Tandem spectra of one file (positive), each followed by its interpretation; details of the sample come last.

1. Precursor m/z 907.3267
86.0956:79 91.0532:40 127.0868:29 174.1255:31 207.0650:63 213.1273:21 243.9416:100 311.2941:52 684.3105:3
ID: Small ions: 127.0868 C6H11N2O+, 86.0956 C5H12N+. Often a marker: 86.0956 (leucine or isoleucine immonium); isomers are possible. RT 18.3 min.

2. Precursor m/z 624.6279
81.0704:4[C6H9+] 85.1007:3[C6H13+] 144.0647:7 171.0985:9 311.2386:5 311.2928:14[C20H39O2+] 314.3426:2[C20H44NO+] 319.1977:1 340.3550:17[C22H46NO+] 371.2396:1 556.8907:4 579.5355:8 591.4673:1 600.4391:3 613.4382:2 624.6277:100[precursor]
ID: [M+H]+ of C40H81NO3; a weak lead is 2-[2-hydroxyethyl(octadecyl)amino]ethyl octadecanoate, CCCCCCCCCCCCCCCCCCN(CCO)CCOC(=O)CCCCCCCCCCCCCCCCC or something close to it. Class: Fatty Acyls. A better scan would help confirm this. RT 18.3 min.
Ranked candidates for C40H81NO3 [M+H]+: 65% 2-[2-hydroxyethyl(octadecyl)amino]ethyl octadecanoate, CCCCCCCCCCCCCCCCCCN(CCO)CCOC(=O)CCCCCCCCCCCCCCCCC; 35% something else

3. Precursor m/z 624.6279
55.0537:6[C4H7+] 57.0690:7[C4H9+] 69.0696:3 88.0755:6[C4H10NO+] 89.0603:5 93.0706:7[C7H9+] 101.1080:7 102.0894:8 109.1021:13 117.0904:2 176.1123:3 208.0323:5 311.2928:52[C20H39O2+] 340.2398:5 340.3558:100[C22H46NO+] 341.3636:19 358.3661:11[C22H48NO2+] 360.3782:3 484.2141:3 556.2995:3 597.3386:4 624.6243:14[precursor]
ID: [M+H]+ of C40H81NO3; a weak lead is 2-[2-hydroxyethyl(octadecyl)amino]ethyl octadecanoate, CCCCCCCCCCCCCCCCCCN(CCO)CCOC(=O)CCCCCCCCCCCCCCCCC or something close to it. Class: Fatty Acyls. RT 18.3 min.
Ranked candidates for C40H81NO3 [M+H]+: 67% 2-[2-hydroxyethyl(octadecyl)amino]ethyl octadecanoate, CCCCCCCCCCCCCCCCCCN(CCO)CCOC(=O)CCCCCCCCCCCCCCCCC; 33% something else

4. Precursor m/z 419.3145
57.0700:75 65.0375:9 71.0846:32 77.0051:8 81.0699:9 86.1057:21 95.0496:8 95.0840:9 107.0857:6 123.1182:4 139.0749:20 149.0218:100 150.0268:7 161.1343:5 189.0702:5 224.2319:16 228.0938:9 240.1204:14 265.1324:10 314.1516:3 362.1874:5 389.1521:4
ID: Likely formula C26H42O4 ([M+H]+, ion C26H43O4+). Much of the strong signal is not assigned to this ion. RT 18.3 min.

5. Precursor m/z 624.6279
69.0669:4 71.0850:17[C5H11+] 73.0278:4[C3H5O2+] 83.0850:5[C6H11+] 84.0892:4 85.0993:10 87.0450:10 88.0743:8 102.0908:9[C5H12NO+] 128.1429:3 133.0831:4 283.2560:7 311.2947:95[C20H39O2+] 312.2963:28 313.2972:5 324.3218:5 340.3563:100[C22H46NO+] 341.3614:61 531.3416:7 565.1869:4 592.5343:10 624.6245:31[precursor]
ID: Composition C40H82NO3+; not identified further. Class: Fatty Acyls. A better scan would help confirm this. RT 18.4 min.
Ranked candidates for C40H81NO3 [M+H]+: 21% 2-[2-hydroxyethyl(octadecyl)amino]ethyl octadecanoate, CCCCCCCCCCCCCCCCCCN(CCO)CCOC(=O)CCCCCCCCCCCCCCCCC; 79% something else

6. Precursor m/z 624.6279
55.0171:5[C3H3O+] 64.9764:5 73.0448:3 77.0389:4 88.0749:24[C4H10NO+] 97.1003:4[C7H13+] 102.0902:11[C5H12NO+] 109.0994:4 125.0968:4 145.0996:2 266.9984:3 293.1960:2 311.2927:68[C20H39O2+] 312.2950:22 330.2498:3 339.3247:3 340.3564:100[C22H46NO+] 341.2086:3 341.3605:24 345.0679:3 358.3664:8[C22H48NO2+] 624.6245:12[precursor]
ID: [M+H]+ of C40H81NO3; a weak lead is 2-[2-hydroxyethyl(octadecyl)amino]ethyl octadecanoate, CCCCCCCCCCCCCCCCCCN(CCO)CCOC(=O)CCCCCCCCCCCCCCCCC or something close to it. RT 18.4 min.
Ranked candidates for C40H81NO3 [M+H]+: 69% 2-[2-hydroxyethyl(octadecyl)amino]ethyl octadecanoate, CCCCCCCCCCCCCCCCCCN(CCO)CCOC(=O)CCCCCCCCCCCCCCCCC; 31% something else

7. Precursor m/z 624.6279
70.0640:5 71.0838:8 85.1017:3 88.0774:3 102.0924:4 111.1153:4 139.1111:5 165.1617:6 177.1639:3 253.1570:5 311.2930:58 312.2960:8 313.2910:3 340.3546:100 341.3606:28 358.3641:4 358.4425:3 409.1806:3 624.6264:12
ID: Composition C40H82NO3+; not identified further. A better scan would help confirm this. RT 18.4 min.

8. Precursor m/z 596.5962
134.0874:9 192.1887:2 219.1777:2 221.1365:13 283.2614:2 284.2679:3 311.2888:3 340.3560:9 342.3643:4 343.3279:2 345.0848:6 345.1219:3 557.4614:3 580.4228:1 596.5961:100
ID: Composition C38H78NO3+; not identified further. A better scan would help confirm this. RT 18.4 min.

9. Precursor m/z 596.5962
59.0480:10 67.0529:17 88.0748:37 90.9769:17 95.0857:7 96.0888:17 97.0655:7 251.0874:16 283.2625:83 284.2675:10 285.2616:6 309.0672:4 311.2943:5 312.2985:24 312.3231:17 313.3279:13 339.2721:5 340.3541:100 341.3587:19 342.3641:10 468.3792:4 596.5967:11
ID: Composition C38H78NO3+; not identified further. A better scan would help confirm this. RT 18.4 min.

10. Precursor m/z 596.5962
57.0701:12[C4H9+] 58.0749:30 69.0696:8[C5H9+] 70.0645:100[C4H8N+] 71.0690:20 71.0842:19 81.0693:6[C6H9+] 85.1012:68[C6H13+] 88.0750:62[C4H10NO+] 95.0854:26[C7H11+] 97.0105:9 102.0898:49 126.0713:16 133.1004:48[C10H13+] 191.1418:14[C13H19O+] 236.1467:15 283.2634:52[C18H35O2+] 284.2641:33 312.3226:31 340.3482:12 378.0406:13 387.2303:8
ID: Tentative composition C38H78NO3+. RT 18.4 min.
Ranked candidates for C38H77NO3 [M+H]+: 9% 2-[2-hydroxyethyl(octadecyl)amino]ethyl hexadecanoate, CCCCCCCCCCCCCCCCCCN(CCO)CCOC(=O)CCCCCCCCCCCCCCC; 4% 2-[hexadecyl(2-hydroxyethyl)amino]ethyl octadecanoate, CCCCCCCCCCCCCCCCCC(=O)OCCN(CCO)CCCCCCCCCCCCCCCC; 87% something else

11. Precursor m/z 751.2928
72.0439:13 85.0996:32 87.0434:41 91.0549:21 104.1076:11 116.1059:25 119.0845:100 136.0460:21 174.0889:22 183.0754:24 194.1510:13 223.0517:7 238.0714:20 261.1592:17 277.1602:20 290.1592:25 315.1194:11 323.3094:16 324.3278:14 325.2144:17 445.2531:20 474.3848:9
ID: Small ions: 104.1076 C5H14NO+, 91.0549 C7H7+, 87.0434 C4H7O2+, 72.0439 C3H6NO+. Often a marker: 91.0549 (benzyl or tropylium); isomers are possible. RT 18.4 min.

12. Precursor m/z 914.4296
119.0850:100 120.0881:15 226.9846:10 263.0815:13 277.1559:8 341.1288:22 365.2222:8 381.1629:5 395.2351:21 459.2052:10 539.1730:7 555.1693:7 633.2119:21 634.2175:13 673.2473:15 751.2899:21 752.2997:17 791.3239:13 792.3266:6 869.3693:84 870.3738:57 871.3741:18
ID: Precursor loses C2H7N to 869.3693. Small ions: 119.0850 C9H11+. RT 18.4 min.

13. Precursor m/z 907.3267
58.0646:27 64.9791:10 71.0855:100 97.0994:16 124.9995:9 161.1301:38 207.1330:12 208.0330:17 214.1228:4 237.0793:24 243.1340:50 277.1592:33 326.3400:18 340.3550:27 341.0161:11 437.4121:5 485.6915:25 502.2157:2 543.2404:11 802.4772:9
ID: Small ions: 71.0855 C5H11+, 58.0646 C3H8N+. RT 18.4 min.

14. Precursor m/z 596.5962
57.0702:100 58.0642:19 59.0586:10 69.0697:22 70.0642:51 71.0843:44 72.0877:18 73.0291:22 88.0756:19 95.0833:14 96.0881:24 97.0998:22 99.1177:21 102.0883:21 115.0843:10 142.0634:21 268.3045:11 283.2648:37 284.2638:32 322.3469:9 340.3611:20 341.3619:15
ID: Tentative composition C38H78NO3+. A better scan would help confirm this. RT 18.4 min.

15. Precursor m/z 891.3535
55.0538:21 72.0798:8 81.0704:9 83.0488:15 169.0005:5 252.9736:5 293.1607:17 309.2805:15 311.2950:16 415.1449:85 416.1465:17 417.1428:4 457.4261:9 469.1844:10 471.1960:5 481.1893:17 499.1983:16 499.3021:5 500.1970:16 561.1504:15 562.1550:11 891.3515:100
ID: Small ions: 81.0704 C6H9+, 72.0798 C4H10N+, 55.0538 C4H7+. RT 18.5 min.

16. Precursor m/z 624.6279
57.0689:7[C4H9+] 69.0704:5[C5H9+] 70.0640:6 71.0854:3 83.0467:2 85.1002:7[C6H13+] 88.0746:19[C4H10NO+] 102.0905:9[C5H12NO+] 125.0942:4 180.1151:5 270.0844:4 311.2929:100[C20H39O2+] 312.2959:28 313.3007:10 340.3557:72[C22H46NO+] 341.3585:33 342.3589:3 358.3667:6[C22H48NO2+] 368.3874:2 583.3582:3 624.6293:18[precursor]
ID: Likely 2-[2-hydroxyethyl(octadecyl)amino]ethyl octadecanoate, CCCCCCCCCCCCCCCCCCN(CCO)CCOC(=O)CCCCCCCCCCCCCCCCC or a close isomer (C40H81NO3, [M+H]+). RT 18.5 min.
Ranked candidates for C40H81NO3 [M+H]+: 70% 2-[2-hydroxyethyl(octadecyl)amino]ethyl octadecanoate, CCCCCCCCCCCCCCCCCCN(CCO)CCOC(=O)CCCCCCCCCCCCCCCCC; 30% something else

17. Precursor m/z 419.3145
57.0704:35[C4H9+] 71.0854:86[C5H11+] 72.0911:7 85.1010:35[C6H13+] 133.0834:3 146.0573:3 149.0214:100 150.0252:5 176.0827:4 187.0739:3 203.1764:13 217.1937:3 351.2122:6 375.1874:4 392.3068:6 393.2027:6 393.2427:5
ID: Likely formula C26H42O4 ([M+H]+, ion C26H43O4+). A better scan would help confirm this. RT 18.5 min.
Ranked candidates for C26H42O4 [M+H]+: 7% Diisononyl phthalate, CC(C)CCCCCCOC(=O)c1ccccc1C(=O)OCCCCCCC(C)C; 5% Octyl decyl phthalate, CCCCCCCCCCOC(=O)c1ccccc1C(=O)OCCCCCCCC; 3% CC(C)CCCCCCCCOC(=O)c1ccccc1C(=O)OCCCCC(C)C; 3% Dinonyl phthalate, CCCCCCCCCOC(=O)c1ccccc1C(=O)OCCCCCCCCC; 82% something else

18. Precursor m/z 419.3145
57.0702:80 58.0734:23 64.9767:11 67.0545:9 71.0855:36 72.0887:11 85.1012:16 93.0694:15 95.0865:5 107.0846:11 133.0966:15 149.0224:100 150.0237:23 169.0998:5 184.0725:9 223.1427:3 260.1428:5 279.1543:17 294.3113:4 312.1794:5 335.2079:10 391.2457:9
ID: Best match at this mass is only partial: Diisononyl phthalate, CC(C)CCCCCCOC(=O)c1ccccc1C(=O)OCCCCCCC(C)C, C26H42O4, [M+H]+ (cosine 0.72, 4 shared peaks). Ranked ion formulas (unconfirmed): C26H43O4+ (52% of fragment height). The first would be C26H42O4 as [M+H]+. Under C26H43O4+: fragments: 149.0224 C8H5O3+, 107.0846 C8H11+, 93.0694 C7H9+, 85.1012 C6H13+, 71.0855 C5H11+, 67.0545 C5H7+, 57.0702 C4H9+. RT 18.5 min.

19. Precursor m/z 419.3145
57.0702:93[C4H9+] 70.0727:19 71.0849:22[C5H11+] 91.0537:22[C7H7+] 93.0342:33[C6H5O+] 107.0858:32[C8H11+] 119.0841:4 121.0282:65[C7H5O2+] 121.1025:4 149.0226:100[C8H5O3+] 150.0267:39 151.0588:18 169.0014:21 170.0937:27 208.1111:29 225.1481:14[C13H21O3+] 267.1446:11 273.1239:6
ID: [M+H]+ of C26H42O4; a weak lead is Diisononyl phthalate, CC(C)CCCCCCOC(=O)c1ccccc1C(=O)OCCCCCCC(C)C or something close to it. RT 18.5 min.
Ranked candidates for C26H42O4 [M+H]+: 56% Diisononyl phthalate, CC(C)CCCCCCOC(=O)c1ccccc1C(=O)OCCCCCCC(C)C; 6% CC(C)CCCCCCCOC(=O)c1ccccc1C(=O)OCCCCCC(C)C; 5% Dinonyl phthalate, CCCCCCCCCOC(=O)c1ccccc1C(=O)OCCCCCCCCC; 5% Bis(3,5,5-trimethylhexyl) phthalate, CC(CCOC(=O)c1ccccc1C(=O)OCCC(C)CC(C)(C)C)CC(C)(C)C; 4% CC(C)CCCCCCCCOC(=O)c1ccccc1C(=O)OCCCCC(C)C; 24% something else

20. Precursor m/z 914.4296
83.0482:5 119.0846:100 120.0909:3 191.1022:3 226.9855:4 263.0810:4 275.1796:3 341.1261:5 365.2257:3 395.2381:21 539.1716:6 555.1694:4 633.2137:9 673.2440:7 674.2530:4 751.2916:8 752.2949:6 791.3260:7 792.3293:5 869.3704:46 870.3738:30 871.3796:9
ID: Precursor loses C2H7N to 869.3704. Small ions: 119.0846 C9H11+. RT 18.5 min.

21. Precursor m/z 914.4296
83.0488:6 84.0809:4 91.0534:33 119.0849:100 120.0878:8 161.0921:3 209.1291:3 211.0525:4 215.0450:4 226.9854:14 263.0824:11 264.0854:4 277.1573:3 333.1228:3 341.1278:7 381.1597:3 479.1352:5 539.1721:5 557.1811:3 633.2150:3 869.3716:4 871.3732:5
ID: Small ions: 119.0849 C9H11+, 91.0534 C7H7+. Often a marker: 91.0534 (benzyl or tropylium); isomers are possible. RT 18.5 min.

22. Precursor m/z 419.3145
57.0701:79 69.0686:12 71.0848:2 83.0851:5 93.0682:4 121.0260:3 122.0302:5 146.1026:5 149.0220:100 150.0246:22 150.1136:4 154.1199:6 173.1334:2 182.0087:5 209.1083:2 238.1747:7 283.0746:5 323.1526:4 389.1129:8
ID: Likely formula C26H42O4 ([M+H]+, ion C26H43O4+). RT 18.5 min.

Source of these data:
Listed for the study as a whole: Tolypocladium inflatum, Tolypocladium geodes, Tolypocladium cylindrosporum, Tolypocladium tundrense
Acquired on: 6545 Q-TOF LC/MS
Study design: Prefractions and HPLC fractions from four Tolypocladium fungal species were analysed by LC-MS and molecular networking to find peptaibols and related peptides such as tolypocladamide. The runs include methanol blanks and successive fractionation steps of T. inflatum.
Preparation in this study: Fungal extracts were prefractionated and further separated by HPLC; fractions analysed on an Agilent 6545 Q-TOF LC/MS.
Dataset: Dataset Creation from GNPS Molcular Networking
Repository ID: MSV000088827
